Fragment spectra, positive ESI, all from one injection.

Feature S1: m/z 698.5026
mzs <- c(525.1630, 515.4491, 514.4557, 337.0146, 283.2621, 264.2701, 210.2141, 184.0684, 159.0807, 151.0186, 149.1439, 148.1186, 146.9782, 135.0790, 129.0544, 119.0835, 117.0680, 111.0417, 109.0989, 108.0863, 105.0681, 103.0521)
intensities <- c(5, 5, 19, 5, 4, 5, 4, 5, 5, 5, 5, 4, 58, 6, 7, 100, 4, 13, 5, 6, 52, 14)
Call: Small ions: 129.0544 C6H9O3+, 105.0681 C8H9+. Retention 645 s. Collision energy 53.

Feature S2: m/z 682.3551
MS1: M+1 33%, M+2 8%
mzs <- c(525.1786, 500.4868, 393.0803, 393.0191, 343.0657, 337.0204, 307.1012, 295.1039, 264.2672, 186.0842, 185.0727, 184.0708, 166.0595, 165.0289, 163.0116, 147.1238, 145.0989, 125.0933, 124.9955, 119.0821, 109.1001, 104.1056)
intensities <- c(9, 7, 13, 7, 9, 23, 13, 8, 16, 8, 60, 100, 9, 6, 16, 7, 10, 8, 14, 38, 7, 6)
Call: Small ions: 147.1238 C5H15N4O+, 109.1001 C8H13+, 104.1056 C5H14NO+. Retention 644 s. Collision energy 52.

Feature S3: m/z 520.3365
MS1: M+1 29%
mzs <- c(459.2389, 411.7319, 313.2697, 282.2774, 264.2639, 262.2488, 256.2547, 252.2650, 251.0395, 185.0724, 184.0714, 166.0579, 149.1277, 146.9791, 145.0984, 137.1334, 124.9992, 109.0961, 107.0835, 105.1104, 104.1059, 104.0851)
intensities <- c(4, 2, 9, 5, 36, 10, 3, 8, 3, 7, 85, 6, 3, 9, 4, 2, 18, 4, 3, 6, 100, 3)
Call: Ion C26H51NO7P+, likely [M+H]+ of C26H50NO7P; structure open. Retention 638 s. Collision energy 39.
Peak assignments: 104.1059 = C5H14NO+ | 124.9992 = C2H6O4P+ | 184.0714 = C5H15NO4P+ | 252.2650 = C17H34N+ | 282.2774 = C18H36NO+ | 313.2697 = C19H37O3+

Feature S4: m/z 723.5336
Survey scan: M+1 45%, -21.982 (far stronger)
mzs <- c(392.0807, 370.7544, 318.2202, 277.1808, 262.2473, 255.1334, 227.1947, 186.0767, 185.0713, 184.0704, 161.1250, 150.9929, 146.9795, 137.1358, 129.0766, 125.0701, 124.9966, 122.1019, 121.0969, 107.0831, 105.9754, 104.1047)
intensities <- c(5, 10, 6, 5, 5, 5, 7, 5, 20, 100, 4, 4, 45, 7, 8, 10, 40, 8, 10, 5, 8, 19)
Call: Best ion formula, uncertain: C41H76N2O6P+. A better scan would help confirm this. Retention 638 s. Collision energy 55.

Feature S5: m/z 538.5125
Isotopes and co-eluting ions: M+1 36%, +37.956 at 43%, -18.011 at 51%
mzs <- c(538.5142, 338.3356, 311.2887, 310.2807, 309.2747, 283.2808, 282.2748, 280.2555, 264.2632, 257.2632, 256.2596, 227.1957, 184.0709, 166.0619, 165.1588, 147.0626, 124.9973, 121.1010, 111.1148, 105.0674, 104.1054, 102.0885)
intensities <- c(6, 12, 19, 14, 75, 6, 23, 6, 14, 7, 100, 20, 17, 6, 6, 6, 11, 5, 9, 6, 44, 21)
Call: Composition C34H68NO3+; not identified further. A better scan would help confirm this. Much of the strong signal is not assigned to this ion. Retention 637 s. Collision energy 41.

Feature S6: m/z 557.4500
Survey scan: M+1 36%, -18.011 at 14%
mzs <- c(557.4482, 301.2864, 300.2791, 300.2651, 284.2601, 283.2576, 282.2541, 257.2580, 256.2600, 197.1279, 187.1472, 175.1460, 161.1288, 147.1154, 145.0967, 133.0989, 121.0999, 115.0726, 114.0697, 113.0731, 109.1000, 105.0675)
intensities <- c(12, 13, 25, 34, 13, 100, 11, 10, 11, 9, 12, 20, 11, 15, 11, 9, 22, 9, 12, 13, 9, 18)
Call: Best ion formula, uncertain: C36H61O4+. A better scan would help confirm this. Much of the strong signal is not assigned to this ion. Retention 628 s. Collision energy 42.

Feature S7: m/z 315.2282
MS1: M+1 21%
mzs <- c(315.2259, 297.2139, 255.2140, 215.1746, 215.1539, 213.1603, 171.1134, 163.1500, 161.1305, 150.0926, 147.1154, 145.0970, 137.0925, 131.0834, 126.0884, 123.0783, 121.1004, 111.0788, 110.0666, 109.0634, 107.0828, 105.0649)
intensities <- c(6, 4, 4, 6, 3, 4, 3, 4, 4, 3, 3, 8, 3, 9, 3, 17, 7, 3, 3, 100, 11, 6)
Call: Best ion formula, uncertain: C21H31O2+. This spectrum alone may not be enough to confirm it. Retention 625 s. Collision energy 23.
Chance of each structure for C21H30O2 [M+H]+: progesterone, CC(=O)C1CCC2C3CCC4=CC(=O)CCC4(C)C3CCC12C, p=0.38 | C=C1CCC(O)CC1=CC=C1CCCC2(C)C(C(C)=O)CCC12, p=0.05 | CC(=O)C1CCC2C1CCC1(C)C2CCC2=CC(=O)CCC21C, p=0.04 | CC(C)C12CCC3C(CCC4=CC(=O)CCC43C)C1CCC2=O, p=0.03 | other, p=0.50
Peak assignments: 109.0634 = C7H9O+ | 121.1004 = C9H13+ | 315.2259 = C21H31O2+ (precursor)

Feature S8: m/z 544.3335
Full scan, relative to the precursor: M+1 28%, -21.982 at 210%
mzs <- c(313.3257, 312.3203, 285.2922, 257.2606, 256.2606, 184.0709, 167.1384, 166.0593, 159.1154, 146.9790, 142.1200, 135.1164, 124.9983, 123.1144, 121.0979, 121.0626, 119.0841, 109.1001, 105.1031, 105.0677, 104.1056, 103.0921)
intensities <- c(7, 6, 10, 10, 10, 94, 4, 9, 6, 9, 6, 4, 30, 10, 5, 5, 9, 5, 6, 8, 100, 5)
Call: Best ion formula, uncertain: C28H51NO7P+. Retention 626 s. Collision energy 41.
Peak assignments: 104.1056 = C5H14NO+ | 109.1001 = C8H13+ | 119.0841 = C9H11+ | 124.9983 = C2H6O4P+ | 135.1164 = C10H15+ | 159.1154 = C12H15+ | 184.0709 = C5H15NO4P+ | 256.2606 = C16H34NO+

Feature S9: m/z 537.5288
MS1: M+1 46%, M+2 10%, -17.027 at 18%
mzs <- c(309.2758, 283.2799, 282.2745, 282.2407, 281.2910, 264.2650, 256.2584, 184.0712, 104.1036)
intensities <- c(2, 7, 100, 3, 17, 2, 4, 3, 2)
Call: Composition C34H69N2O2+; not identified further. A better scan would help confirm this. Much of the strong signal is not assigned to this ion. Retention 647 s. Collision energy 41.

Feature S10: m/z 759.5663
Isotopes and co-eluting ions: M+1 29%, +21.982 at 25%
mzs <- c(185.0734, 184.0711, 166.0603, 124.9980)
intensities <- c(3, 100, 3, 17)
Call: Likely the lipid PC 34:2 (C42H80NO8P, [M+H]+). The selected precursor is its M+1 isotope peak. Retention 650 s. Collision energy 58.3.

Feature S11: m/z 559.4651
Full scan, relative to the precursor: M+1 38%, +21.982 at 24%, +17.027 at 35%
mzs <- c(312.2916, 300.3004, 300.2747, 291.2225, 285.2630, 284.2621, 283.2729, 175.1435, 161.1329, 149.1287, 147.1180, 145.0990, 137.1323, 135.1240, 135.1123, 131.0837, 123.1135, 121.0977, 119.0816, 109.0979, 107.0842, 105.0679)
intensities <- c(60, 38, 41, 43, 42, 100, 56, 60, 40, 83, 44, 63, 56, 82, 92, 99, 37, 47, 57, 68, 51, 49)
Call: Small ions: 137.1323 C10H17+, 131.0837 C10H11+, 107.0842 C8H11+. Retention 641 s. Collision energy 42.

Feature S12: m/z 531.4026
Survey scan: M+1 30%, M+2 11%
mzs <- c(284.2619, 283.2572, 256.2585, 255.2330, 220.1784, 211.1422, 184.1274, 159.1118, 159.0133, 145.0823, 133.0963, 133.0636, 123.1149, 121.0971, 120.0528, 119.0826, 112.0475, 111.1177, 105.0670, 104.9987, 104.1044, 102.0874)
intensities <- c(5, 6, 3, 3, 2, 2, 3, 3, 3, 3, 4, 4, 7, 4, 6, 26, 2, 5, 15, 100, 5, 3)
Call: Best ion formula, uncertain: C30H59O5S+. A better scan would help confirm this. Retention 633 s. Collision energy 40.
Chance of each structure for C30H58O5S [M+H]+: Didodecyl 3,3'-sulphinylbispropionate, CCCCCCCCCCCCOC(=O)CC[S+]([O-])CCC(=O)OCCCCCCCCCCCC, p=0.27 | CCCCCCCCCCCCOC(=O)CCSCC(O)C(=O)OCCCCCCCCCCCC, p=0.03 | other, p=0.70
Peak assignments: 104.9987 = C3H5O2S+ | 123.1149 = C9H15+ | 133.0636 = C9H9O+

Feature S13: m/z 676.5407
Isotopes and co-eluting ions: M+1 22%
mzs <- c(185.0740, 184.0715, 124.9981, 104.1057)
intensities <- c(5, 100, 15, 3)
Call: Likely the lipid SM 32:1;O2 (C37H75N2O6P, [M+H]+). The selected precursor is its M+1 isotope peak. Retention 635 s. Collision energy 52.

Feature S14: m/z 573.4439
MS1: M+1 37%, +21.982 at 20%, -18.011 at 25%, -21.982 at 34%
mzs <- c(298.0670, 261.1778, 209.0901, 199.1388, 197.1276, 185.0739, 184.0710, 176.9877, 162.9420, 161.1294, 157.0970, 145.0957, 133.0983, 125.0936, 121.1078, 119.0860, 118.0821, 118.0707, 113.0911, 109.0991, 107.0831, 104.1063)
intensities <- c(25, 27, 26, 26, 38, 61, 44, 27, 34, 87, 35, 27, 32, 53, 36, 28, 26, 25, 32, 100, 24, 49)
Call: Small ions: 145.0957 C6H13N2O2+, 104.1063 C5H14NO+. Often a marker: 104.1063 (choline); isomers are possible. Retention 623 s. Collision energy 43.

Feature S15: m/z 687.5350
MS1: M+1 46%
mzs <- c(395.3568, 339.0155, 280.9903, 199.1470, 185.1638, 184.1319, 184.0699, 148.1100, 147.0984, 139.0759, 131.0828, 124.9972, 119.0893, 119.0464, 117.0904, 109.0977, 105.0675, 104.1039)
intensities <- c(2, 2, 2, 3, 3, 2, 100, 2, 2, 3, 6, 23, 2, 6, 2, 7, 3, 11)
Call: Composition C38H76N2O6P+; not identified further. A better scan would help confirm this. Retention 642 s. Collision energy 53.

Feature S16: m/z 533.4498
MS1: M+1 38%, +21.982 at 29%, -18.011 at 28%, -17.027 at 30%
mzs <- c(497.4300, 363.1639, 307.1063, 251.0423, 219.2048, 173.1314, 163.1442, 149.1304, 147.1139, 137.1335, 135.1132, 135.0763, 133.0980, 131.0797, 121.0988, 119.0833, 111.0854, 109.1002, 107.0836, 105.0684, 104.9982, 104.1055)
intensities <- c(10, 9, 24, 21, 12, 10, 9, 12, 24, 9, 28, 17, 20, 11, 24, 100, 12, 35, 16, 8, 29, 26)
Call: Small ions: 173.1314 C13H17+, 149.1304 C11H17+, 131.0797 C5H11N2O2+, 109.1002 C8H13+, 105.0684 C8H9+, 104.1055 C5H14NO+. Often a marker: 104.1055 (choline); isomers are possible. Retention 626 s. Collision energy 40.

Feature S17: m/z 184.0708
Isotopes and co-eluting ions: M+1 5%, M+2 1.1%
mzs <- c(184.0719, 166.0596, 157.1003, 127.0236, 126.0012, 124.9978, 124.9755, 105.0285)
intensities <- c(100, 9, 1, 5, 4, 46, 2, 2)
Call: Composition C5H15NO4P+; not identified further. A better scan would help confirm this. Retention 644 s. Collision energy 12.
Peak assignments: 124.9978 = C2H6O4P+ | 184.0719 = C5H15NO4P+ (precursor)

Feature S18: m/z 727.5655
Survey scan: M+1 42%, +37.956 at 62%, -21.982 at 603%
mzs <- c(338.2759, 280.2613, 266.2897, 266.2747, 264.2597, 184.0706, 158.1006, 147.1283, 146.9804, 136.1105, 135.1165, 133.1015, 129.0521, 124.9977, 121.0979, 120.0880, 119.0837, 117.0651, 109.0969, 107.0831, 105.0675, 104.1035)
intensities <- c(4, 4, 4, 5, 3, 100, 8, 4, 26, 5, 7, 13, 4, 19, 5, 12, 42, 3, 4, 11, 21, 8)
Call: Best ion formula, uncertain: C41H80N2O6P+. Retention 652 s. Collision energy 56.

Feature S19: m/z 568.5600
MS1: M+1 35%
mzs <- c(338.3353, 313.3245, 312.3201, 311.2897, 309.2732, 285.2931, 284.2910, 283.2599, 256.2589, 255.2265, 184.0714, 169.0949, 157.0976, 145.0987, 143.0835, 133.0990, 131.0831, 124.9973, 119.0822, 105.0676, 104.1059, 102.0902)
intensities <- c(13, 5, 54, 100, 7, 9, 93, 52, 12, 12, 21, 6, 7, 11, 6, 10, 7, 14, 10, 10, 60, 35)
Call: Small ions: 143.0835 C11H11+, 104.1059 C5H14NO+. Often a marker: 104.1059 (choline); isomers are possible. Retention 645 s. Collision energy 43.

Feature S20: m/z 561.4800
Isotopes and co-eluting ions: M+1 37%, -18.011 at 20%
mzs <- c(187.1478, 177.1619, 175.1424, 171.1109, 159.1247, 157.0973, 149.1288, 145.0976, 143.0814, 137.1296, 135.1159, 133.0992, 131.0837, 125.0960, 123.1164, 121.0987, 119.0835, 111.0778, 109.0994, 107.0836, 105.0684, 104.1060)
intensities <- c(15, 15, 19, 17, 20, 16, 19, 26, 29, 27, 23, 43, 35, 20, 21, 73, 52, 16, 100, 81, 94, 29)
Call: Best ion formula, uncertain: C36H65O4+. A better scan would help confirm this. Much of the strong signal is not assigned to this ion. Retention 626 s. Collision energy 42.

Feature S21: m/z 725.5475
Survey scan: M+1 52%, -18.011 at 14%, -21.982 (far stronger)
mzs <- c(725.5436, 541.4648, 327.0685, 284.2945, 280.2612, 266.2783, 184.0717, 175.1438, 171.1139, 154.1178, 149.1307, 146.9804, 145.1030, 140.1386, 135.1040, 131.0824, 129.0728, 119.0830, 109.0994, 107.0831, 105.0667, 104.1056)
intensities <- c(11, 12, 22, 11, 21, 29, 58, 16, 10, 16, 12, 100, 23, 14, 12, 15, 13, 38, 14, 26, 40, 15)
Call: Small ions: 149.1307 C11H17+, 109.0994 C8H13+, 104.1056 C5H14NO+. Retention 650 s. Collision energy 56.

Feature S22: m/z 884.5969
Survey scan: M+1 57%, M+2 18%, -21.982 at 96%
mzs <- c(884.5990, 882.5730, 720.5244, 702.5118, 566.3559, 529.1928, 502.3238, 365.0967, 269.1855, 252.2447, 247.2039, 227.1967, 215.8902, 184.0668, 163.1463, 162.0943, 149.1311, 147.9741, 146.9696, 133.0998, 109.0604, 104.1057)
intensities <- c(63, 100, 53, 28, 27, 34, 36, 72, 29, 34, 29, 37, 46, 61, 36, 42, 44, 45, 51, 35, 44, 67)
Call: Best ion formula, uncertain: C46H87NNaO13+. This ion alone may not settle the call. Retention 633 s. Collision energy 68.3.

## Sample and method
Sample origin: Homo sapiens
Instrument: Agilent 6550 QTOF
Method: RPLC positive mode
Material: follicular fluid
Run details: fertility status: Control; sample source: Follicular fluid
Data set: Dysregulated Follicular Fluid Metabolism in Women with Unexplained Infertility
